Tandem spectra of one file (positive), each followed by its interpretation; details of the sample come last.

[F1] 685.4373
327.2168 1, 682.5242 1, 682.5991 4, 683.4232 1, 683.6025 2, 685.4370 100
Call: Composition C42H63NaO4P+; not identified further. Another ion of the same compound would help confirm this. Retention 11.1 min.

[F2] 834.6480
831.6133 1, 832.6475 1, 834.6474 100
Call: Ion formula probably C47H89NNaO9+. Another ion of the same compound would help confirm this. Retention 11.2 min.

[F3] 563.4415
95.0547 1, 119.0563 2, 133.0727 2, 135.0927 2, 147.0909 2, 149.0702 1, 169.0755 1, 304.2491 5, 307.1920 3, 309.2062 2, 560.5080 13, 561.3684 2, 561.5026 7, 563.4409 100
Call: Unassigned. Retention 11.5 min.

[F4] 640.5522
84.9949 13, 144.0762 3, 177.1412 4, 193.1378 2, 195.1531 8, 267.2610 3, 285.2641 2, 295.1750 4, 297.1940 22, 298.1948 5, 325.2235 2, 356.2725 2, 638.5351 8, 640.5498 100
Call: By mass alone: 144.0762 C5H10N3O2+. Retention 11.8 min.

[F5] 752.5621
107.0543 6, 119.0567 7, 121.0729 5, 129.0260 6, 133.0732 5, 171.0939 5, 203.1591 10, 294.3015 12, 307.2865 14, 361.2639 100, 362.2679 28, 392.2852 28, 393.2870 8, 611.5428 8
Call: Ion formula probably C43H79NO7P+. This scan alone may not settle the call. Retention 12.1 min.

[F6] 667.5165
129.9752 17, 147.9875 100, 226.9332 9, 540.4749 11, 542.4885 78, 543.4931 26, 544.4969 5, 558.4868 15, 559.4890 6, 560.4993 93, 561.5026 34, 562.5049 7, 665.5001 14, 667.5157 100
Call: Tentative formulas, best first: C36H73N2NaO5P+ (79% of fragment height). Retention 12.2 min.

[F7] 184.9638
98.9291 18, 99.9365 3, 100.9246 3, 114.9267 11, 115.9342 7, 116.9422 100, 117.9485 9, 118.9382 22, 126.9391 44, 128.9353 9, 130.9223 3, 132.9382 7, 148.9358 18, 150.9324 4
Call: Likely inorganic or metal-containing ion. Retention 12.3 min.

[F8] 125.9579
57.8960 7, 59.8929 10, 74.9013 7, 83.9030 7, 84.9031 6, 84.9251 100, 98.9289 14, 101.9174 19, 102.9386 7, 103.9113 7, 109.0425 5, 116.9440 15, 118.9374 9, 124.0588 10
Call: Likely inorganic or metal-containing ion. Retention 12.3 min.

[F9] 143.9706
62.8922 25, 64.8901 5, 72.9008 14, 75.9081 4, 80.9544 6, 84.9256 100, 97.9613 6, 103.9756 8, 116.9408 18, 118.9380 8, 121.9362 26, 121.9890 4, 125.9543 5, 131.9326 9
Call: Likely inorganic or metal-containing ion. Retention 12.3 min.

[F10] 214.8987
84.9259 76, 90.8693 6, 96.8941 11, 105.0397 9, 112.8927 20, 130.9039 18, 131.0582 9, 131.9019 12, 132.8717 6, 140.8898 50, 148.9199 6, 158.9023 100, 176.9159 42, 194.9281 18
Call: Likely inorganic or metal-containing ion. Retention 12.3 min.

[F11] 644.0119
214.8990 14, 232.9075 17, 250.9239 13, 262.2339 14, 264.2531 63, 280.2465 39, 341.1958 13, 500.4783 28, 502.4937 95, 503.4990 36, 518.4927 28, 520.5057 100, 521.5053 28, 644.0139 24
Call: Likely inorganic or metal-containing ion. This scan alone may not settle the call. Retention 12.4 min.

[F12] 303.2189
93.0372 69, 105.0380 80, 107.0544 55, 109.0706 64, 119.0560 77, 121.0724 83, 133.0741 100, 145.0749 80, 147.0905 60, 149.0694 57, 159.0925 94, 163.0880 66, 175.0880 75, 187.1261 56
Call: No confident match or formula. Retention 12.5 min.

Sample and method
Organism or sample type: Sarcophyton glaucum
MS platform: maXis
Sample: latitude and longitude as deposited: 7.27 N, 134.53 E; genotype: clade D; material: soft coral tissue, dried; extract: dichloromethane-methanol (1:1); method: C18 reverse phase, ESI positive, maXis
Study: Sarcophyton coral samples from Palau
Accession: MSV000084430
